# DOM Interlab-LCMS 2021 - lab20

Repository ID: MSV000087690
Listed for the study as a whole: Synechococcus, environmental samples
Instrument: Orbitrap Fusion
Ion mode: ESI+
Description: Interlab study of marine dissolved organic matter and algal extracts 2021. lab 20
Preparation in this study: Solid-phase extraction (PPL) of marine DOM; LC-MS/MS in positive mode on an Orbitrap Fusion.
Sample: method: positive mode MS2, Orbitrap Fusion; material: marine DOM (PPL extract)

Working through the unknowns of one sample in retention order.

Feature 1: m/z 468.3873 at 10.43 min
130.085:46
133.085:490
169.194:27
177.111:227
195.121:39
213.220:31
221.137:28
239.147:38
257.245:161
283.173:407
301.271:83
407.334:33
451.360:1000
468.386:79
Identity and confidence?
Tentatively Hexaethylene glycol monododecyl ether, CCCCCCCCCCCCOCCOCCOCCOCCOCCOCCO or a related isomer (C24H50O7, [M+NH4]+). Class: Organooxygen compounds. (p = 0.68).
Possible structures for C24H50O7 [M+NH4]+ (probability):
Hexaethylene glycol monododecyl ether, CCCCCCCCCCCCOCCOCCOCCOCCOCCOCCO: 0.68
something else: 0.32
Peak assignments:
468.386 C24H54NO7+ precursor
451.360 C24H51O7+ (loss of NH3)
283.173 C12H27O7+ (loss of C12H27N)
257.245 C16H33O2+

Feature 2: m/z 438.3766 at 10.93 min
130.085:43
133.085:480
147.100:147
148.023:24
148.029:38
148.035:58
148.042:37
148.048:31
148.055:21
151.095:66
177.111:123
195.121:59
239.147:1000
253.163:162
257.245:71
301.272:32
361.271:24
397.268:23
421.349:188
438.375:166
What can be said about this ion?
Ion C23H52NO6+, likely [M+NH4]+ of C23H48O6; structure open. (p = 0.89).
Possible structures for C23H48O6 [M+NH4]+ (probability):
2-[2-[2-[2-(2-tridecoxyethoxy)ethoxy]ethoxy]ethoxy]ethanol, CCCCCCCCCCCCCOCCOCCOCCOCCOCCO: 0.16
CCCCCCCCCCCC(C)OCCOCCOCCOCCOCCO (in silico): 0.12
something else: 0.72
Peak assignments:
438.375 C23H52NO6+ precursor
421.349 C23H49O6+ (loss of NH3)
253.163 C11H25O6+ (loss of C12H27N)
239.147 C10H23O6+ (loss of C13H29N)
195.121 C8H19O5+
151.095 C6H15O4+
147.100 C7H15O3+

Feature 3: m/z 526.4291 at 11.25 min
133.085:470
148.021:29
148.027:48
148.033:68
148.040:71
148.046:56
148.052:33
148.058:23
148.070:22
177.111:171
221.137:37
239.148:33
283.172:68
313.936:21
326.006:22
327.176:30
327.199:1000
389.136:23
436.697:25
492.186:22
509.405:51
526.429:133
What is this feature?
Ion C27H60NO8+, likely [M+NH4]+ of C27H56O8; structure open. Class: Organooxygen compounds. (p = 0.87).
Peak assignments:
526.429 C27H60NO8+ precursor
327.199 C14H31O8+ (loss of C13H29N)
283.172 C12H27O7+

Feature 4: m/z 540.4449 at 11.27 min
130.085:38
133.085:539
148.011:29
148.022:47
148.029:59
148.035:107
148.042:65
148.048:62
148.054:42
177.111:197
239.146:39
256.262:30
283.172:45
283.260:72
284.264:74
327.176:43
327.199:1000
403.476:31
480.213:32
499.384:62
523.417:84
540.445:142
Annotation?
Ion C28H62NO8+, likely [M+NH4]+ of C28H58O8; structure open. (p = 0.80).
Possible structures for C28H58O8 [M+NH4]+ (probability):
CCCCCCCCCCCCCCOCCOCCOCCOCCOCCOCCOCCO: 0.25
CCCCCCCCCCCCC(C)OCCOCCOCCOCCOCCOCCOCCO (in silico): 0.06
something else: 0.69
Peak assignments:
540.445 C28H62NO8+ precursor
523.417 C28H59O8+ (loss of NH3)
327.199 C14H31O8+
283.260 C18H35O2+
283.172 C12H27O7+

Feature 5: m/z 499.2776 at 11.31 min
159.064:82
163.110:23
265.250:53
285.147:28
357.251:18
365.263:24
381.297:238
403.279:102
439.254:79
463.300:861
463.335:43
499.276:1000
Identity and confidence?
Neutral losses: HCl to 463.300. Small ions: 159.064 C7H11O4+.

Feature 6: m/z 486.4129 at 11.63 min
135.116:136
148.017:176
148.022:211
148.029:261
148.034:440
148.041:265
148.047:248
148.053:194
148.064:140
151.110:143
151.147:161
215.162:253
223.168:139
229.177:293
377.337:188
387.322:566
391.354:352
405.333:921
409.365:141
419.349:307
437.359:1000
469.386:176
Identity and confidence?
Tentative composition C28H56NO5+. (p = 0.73).
Peak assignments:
469.386 C28H53O5+ (loss of NH3)
437.359 C27H49O4+ (loss of CH7NO)
419.349 C27H47O3+ (loss of CH9NO2)
409.365 C26H49O3+ (loss of C2H7NO2)
405.333 C26H45O3+ (loss of C2H11NO2)
391.354 C26H47O2+ (loss of C2H9NO3)
387.322 C26H43O2+ (loss of C2H13NO3)
229.177 C13H25O3+
223.168 C14H23O2+
215.162 C12H23O3+
151.147 C11H19+
151.110 C10H15O+
148.022 C4H6NO5+
135.116 C10H15+

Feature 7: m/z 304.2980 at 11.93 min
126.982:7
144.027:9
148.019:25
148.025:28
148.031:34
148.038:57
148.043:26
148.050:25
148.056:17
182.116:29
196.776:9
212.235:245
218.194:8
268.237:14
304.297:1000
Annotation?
Likely Benzododecinium, CCCCCCCCCCCC[N+](C)(C)Cc1ccccc1 or a close isomer (C21H38N, [M]+). Class: Benzene and substituted derivatives. (p = 0.77).
Possible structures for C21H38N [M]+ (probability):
Benzododecinium, CCCCCCCCCCCC[N+](C)(C)Cc1ccccc1: 0.77
something else: 0.23
Peak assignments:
304.297 C21H38N+ precursor
212.235 C14H30N+ (loss of C7H8)

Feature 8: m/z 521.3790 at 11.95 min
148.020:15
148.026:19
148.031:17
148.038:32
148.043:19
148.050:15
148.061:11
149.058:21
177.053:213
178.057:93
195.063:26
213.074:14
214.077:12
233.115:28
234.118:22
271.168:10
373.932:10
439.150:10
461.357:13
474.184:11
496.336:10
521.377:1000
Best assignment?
Small ions: 148.061 C6H6N5+, 148.038 C8H6NO2+.

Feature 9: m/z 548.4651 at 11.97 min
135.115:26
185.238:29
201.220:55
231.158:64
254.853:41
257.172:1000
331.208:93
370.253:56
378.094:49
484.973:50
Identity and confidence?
Ranked ion formulas (unconfirmed): C34H62NO4+ (score 0.54, explains 55%). Assuming C34H62NO4+: fragments: 257.172 C14H25O4+, 231.158 C12H23O4+, 201.220 C13H29O+.

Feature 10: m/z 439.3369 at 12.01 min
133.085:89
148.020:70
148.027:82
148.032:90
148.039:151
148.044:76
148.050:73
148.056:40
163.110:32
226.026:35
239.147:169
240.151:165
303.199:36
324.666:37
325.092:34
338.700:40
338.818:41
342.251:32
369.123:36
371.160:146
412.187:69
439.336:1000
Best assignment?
Small ions: 163.110 C11H15O+, 133.085 C6H13O3+.

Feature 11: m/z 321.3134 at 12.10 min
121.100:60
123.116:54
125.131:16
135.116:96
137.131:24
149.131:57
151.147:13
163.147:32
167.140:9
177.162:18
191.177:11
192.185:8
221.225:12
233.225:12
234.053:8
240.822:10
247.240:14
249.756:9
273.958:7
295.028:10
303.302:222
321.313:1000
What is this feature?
Probably FA 22:1, C22H42O2, as [M+H-H2O]+. (p = 0.87).
Peak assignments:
321.313 C22H41O+ precursor
303.302 C22H39+ (loss of H2O)
247.240 C18H31+ (loss of C4H10O)
233.225 C17H29+ (loss of C5H12O)
221.225 C16H29+ (loss of C6H12O)
191.177 C14H23+ (loss of C8H18O)
177.162 C13H21+ (loss of C9H20O)
163.147 C12H19+ (loss of C10H22O)
151.147 C11H19+ (loss of C11H22O)
149.131 C11H17+ (loss of C11H24O)
137.131 C10H17+ (loss of C12H24O)
135.116 C10H15+ (loss of C12H26O)
125.131 C9H17+ (loss of C13H24O)
123.116 C9H15+ (loss of C13H26O)
121.100 C9H13+

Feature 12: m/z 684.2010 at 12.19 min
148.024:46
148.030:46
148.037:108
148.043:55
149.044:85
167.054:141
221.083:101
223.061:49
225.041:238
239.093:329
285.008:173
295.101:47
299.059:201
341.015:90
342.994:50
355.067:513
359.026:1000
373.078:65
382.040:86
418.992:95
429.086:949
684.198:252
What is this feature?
Likely siloxane background ion. (p = 0.95)

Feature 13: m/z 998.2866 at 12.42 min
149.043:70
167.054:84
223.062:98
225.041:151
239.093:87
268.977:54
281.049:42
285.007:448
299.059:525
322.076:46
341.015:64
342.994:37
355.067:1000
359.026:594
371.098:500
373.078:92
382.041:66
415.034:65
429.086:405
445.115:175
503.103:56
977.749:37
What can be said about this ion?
Likely siloxane background ion. (p = 0.95)

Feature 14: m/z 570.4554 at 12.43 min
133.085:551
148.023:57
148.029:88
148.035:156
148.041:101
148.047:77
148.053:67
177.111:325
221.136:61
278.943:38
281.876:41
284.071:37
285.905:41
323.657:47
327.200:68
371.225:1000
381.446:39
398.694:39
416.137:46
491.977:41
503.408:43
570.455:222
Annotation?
Ion C29H64NO9+, likely [M+NH4]+ of C29H60O9; structure open. This scan alone may not settle the call. (p = 0.86).
Possible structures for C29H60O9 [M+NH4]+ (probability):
CCCCCCCCCCCC(C)OCCOCCOCCOCCOCCOCCOCCOCCO: 0.19
CCCCCCCCCCCCCOCCOCCOCCOCCOCCOCCOCCOCCO: 0.05
something else: 0.76
Peak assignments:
570.455 C29H64NO9+ precursor
371.225 C16H35O9+ (loss of C13H29N)
327.200 C14H31O8+
221.136 C10H21O5+
177.111 C8H17O4+
133.085 C6H13O3+

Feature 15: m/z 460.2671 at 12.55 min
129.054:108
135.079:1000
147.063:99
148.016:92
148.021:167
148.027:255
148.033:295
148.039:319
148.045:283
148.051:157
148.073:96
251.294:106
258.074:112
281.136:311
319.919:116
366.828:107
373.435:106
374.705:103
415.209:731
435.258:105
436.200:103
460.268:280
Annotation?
Neutral losses: C2H7N to 415.209. Small ions: 135.079 C9H11O+, 129.054 C6H9O3+.

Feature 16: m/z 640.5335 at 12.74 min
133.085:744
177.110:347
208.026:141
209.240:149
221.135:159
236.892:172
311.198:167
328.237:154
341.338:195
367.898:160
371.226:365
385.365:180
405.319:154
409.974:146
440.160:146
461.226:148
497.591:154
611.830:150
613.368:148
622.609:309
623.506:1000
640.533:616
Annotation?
Neutral losses: NH3 to 623.506. Small ions: 133.085 C6H13O3+.

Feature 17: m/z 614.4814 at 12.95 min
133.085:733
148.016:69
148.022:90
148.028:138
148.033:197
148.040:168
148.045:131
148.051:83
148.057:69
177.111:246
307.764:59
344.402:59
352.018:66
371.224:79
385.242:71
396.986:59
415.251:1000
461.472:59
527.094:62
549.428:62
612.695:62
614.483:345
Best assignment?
Ion C31H68NO10+, likely [M+NH4]+ of C31H64O10; structure open. This scan alone may not settle the call. (p = 0.78).
Peak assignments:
614.483 C31H68NO10+ precursor
415.251 C18H39O10+ (loss of C13H29N)
371.224 C16H35O9+
177.111 C8H17O4+
133.085 C6H13O3+

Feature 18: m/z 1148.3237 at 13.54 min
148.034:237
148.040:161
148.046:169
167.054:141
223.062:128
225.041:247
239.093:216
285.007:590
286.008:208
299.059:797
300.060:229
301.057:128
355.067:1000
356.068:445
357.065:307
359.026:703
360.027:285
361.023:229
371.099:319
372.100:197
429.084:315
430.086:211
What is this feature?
Likely siloxane background ion. (p = 0.95)

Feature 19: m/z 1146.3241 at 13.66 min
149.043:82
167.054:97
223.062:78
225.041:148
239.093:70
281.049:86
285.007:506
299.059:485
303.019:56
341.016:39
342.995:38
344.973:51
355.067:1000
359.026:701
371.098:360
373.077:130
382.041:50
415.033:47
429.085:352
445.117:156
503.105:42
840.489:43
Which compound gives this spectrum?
Likely siloxane background ion. (p = 0.95)

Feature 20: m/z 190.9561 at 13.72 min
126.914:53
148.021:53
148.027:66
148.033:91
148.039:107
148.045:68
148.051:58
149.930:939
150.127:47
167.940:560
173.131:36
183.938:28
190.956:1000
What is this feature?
Likely inorganic or metal-containing ion. (p = 0.80)

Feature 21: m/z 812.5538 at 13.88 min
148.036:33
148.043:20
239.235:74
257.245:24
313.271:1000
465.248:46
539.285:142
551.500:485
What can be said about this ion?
Probably SQDG 32:0, C41H78O12S, as [M+NH4]+. (p = 0.85).
Peak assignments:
551.500 C35H67O4+
539.285 C25H47O10S+
465.248 C22H41O8S+
313.271 C19H37O3+
239.235 C16H31O+

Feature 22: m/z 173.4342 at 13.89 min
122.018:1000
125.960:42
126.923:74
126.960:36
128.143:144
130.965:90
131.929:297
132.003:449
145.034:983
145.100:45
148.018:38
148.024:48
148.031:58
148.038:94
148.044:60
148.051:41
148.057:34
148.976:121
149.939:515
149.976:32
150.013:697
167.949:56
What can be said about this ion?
Not annotated.
